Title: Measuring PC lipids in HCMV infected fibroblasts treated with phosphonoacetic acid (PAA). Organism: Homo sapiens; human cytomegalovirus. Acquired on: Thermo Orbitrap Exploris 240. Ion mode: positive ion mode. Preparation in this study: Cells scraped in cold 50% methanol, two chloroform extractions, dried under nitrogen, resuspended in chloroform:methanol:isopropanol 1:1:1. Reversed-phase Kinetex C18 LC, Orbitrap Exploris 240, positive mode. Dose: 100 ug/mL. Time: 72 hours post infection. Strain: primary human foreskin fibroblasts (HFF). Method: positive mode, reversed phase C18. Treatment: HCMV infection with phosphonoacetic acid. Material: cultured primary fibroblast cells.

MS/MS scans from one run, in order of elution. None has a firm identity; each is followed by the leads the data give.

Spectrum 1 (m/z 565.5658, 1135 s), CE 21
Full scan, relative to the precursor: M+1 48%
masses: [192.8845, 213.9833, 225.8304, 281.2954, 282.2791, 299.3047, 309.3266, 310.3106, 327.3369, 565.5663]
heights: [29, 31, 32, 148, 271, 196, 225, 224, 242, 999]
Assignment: Likely N-[2-(hexadecanoylamino)ethyl]octadecanamide, CCCCCCCCCCCCCCCCCC(=O)NCCNC(=O)CCCCCCCCCCCCCCC or a close isomer (C36H72N2O2, [M+H]+).
Ranked candidates for C36H72N2O2 [M+H]+: 0.72 N-[2-(hexadecanoylamino)ethyl]octadecanamide, CCCCCCCCCCCCCCCCCC(=O)NCCNC(=O)CCCCCCCCCCCCCCC; 0.28 other
Annotated peaks: 565.5663 precursor; 327.3369 C20H43N2O+; 310.3106 C20H40NO+; 309.3266 C20H41N2+; 299.3047 C18H39N2O+; 282.2791 C18H36NO+; 281.2954 C18H37N2+

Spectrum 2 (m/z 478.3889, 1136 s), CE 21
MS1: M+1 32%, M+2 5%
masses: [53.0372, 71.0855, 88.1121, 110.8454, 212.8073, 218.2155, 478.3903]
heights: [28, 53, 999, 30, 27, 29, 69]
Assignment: Tentative composition C29H52NO4+. Class: Steroids and steroid derivatives.
Annotated peaks: 478.3903 precursor; 88.1121 C5H14N+; 71.0855 C5H11+

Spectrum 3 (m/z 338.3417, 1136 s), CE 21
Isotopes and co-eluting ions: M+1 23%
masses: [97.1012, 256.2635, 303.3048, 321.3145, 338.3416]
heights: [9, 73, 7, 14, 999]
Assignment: Likely formula C22H43NO ([M+H]+, ion C22H44NO+).
Ranked candidates for C22H43NO [M+H]+: 0.11 N-cyclohexylhexadecanamide, CCCCCCCCCCCCCCCC(=O)NC1CCCCC1; 0.89 other
Annotated peaks: 338.3416 precursor; 321.3145 C22H41O+ (loss of NH3); 303.3048 C22H39+ (loss of H2O + NH3); 256.2635 C16H34NO+ (loss of C6H10); 97.1012 C7H13+

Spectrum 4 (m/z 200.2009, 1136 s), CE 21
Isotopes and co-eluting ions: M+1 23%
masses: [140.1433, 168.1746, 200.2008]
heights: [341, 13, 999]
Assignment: Likely formula C12H25NO ([M+H]+, ion C12H26NO+).
Annotated peaks: 200.2008 precursor; 140.1433 C9H18N+ (loss of C3H8O)

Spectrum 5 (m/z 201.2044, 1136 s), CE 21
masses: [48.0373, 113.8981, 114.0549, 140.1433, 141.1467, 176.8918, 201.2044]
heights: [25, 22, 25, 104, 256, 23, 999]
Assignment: The ion is C12H26NO+. What was isolated is the M+1 isotope of that ion.

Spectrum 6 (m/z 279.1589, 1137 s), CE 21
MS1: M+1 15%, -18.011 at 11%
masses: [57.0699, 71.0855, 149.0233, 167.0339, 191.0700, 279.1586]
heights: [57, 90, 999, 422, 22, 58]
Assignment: [M+H]+ of C16H22O4; best candidate, uncertain: MEHP, CCCCC(CC)COC(=O)c1ccccc1C(=O)O. Class: Benzene and substituted derivatives.
Ranked candidates for C16H22O4 [M+H]+: 0.67 MEHP, CCCCC(CC)COC(=O)c1ccccc1C(=O)O; 0.04 Octyl hydrogen phthalate, CCCCCCCCOC(=O)c1ccccc1C(=O)O; 0.29 other
Annotated peaks: 279.1586 precursor; 167.0339 C8H7O4+ (loss of C8H16); 149.0233 C8H5O3+ (loss of C8H18O); 71.0855 C5H11+; 57.0699 C4H9+

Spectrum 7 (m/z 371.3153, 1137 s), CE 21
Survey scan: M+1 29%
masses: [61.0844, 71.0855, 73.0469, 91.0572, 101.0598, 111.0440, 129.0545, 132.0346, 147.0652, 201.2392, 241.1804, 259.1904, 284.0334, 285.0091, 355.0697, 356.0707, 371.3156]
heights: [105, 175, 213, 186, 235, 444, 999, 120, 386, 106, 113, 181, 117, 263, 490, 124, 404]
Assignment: [M+H]+ of C22H42O4, probably Di(2-ethylhexyl) adipate, CCCCC(CC)COC(=O)CCCCC(=O)OCC(CC)CCCC.
Ranked candidates for C22H42O4 [M+H]+: 0.71 Di(2-ethylhexyl) adipate, CCCCC(CC)COC(=O)CCCCC(=O)OCC(CC)CCCC; 0.07 Dioctyl adipate, CCCCCCCCOC(=O)CCCCC(=O)OCCCCCCCC; 0.22 other
Annotated peaks: 371.3156 precursor; 259.1904 C14H27O4+ (loss of C8H16); 241.1804 C14H25O3+ (loss of C8H18O); 147.0652 C6H11O4+; 129.0545 C6H9O3+; 111.0440 C6H7O2+; 101.0598 C5H9O2+; 71.0855 C5H11+

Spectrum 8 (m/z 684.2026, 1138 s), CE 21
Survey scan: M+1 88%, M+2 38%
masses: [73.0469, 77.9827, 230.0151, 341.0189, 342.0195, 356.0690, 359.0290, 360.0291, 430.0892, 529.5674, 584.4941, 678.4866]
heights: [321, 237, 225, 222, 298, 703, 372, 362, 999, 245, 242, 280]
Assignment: Likely siloxane background ion. A better scan would help confirm this.

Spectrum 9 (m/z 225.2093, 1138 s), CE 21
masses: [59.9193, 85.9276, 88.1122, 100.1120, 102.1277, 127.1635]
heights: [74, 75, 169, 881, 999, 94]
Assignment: No confident formula. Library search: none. The spectrum may be mixed.

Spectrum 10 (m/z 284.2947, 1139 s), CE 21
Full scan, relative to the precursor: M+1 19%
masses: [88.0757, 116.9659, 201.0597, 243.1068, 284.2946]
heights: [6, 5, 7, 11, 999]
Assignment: Tentative composition C18H38NO+. A better scan would help confirm this.

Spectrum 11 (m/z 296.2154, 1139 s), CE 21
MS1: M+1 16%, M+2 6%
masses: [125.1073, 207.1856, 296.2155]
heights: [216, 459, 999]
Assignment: Formula candidates: C16H30N3S+ (83% of fragment height). If right, neutral C16H29N3S, [M+H]+. If C16H30N3S+: assigned ions: 207.1856 C13H23N2+, 125.1073 C7H13N2+. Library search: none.

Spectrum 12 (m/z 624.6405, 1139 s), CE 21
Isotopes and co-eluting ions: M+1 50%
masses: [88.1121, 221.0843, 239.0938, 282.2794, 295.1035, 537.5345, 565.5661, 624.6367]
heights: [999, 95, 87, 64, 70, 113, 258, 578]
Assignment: Neutral losses: C3H9N to 565.5661. Formula candidates: C39H82N3O2+ (81% of fragment height). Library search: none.

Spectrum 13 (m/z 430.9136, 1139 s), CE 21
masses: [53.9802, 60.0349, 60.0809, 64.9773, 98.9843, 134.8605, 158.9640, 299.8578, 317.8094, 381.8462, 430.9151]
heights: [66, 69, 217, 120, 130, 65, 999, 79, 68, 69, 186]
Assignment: Likely inorganic or metal-containing ion. The spectrum may be mixed.

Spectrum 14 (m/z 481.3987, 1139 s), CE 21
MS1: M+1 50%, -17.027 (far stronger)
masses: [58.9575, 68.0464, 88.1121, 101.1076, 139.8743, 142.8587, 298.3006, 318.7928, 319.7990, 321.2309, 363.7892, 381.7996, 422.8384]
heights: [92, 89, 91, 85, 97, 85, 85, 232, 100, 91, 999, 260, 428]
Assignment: Tentative composition C28H53N2O4+. This ion alone may not settle the call. Some main peaks are unassigned, so the spectrum may be mixed.

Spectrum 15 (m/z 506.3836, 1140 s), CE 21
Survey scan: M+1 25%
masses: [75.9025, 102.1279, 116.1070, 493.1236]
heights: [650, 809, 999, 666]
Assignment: Tentative composition C30H52NO5+. A better scan would help confirm this.

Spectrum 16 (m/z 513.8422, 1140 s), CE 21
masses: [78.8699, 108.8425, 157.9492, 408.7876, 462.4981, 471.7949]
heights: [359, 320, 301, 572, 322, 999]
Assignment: Likely inorganic or metal-containing ion.

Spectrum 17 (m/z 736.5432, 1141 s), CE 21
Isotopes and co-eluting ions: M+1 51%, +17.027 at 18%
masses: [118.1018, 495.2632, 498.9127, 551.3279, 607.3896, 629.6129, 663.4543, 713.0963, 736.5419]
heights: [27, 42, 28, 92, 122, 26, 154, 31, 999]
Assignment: Formula candidates: C46H75NO4P+ (54% of fragment height). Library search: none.

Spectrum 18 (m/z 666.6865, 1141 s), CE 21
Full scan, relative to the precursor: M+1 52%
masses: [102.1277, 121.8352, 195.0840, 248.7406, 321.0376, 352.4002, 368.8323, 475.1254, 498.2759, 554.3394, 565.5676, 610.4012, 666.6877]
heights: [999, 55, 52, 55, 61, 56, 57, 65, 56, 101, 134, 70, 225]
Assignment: Formula candidates: C42H88N3O2+ (35% of fragment height). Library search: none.

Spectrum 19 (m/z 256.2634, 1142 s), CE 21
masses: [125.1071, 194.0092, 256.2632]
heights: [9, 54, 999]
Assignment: The ion is C16H34NO+. Possibly formed in the source. The spectrum may be mixed.
